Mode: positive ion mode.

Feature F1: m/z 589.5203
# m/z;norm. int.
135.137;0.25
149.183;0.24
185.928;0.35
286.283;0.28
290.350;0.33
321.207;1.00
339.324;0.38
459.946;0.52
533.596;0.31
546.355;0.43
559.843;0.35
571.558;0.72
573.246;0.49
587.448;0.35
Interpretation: Tentative composition C38H69O4+. Observed at 3740 s.

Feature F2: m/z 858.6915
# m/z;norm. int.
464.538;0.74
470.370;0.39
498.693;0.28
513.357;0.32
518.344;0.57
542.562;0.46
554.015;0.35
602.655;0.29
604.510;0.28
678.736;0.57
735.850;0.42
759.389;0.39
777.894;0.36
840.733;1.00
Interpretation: Tentative composition C49H97NO8P+. This scan alone may not settle the call. Observed at 3698 s.

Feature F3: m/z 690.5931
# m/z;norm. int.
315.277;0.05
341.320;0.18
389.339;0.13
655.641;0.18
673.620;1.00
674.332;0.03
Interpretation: Reads as inorganic or metal-containing ion. This scan alone may not settle the call. (p = 0.78). Observed at 3799 s.

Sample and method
Organism or sample type: Homo sapiens
MS platform: LTQ Orbitrap Velos
Sample: time: 24 h; method: lipidomics LC-MS/MS, positive mode, C18 column, LTQ Orbitrap Velos; strain: Calu-3; material: cultured lung cells, lipid extract; treatment: mock infection; extract: MPLEx chloroform/methanol, organic phase (lipids)
Project: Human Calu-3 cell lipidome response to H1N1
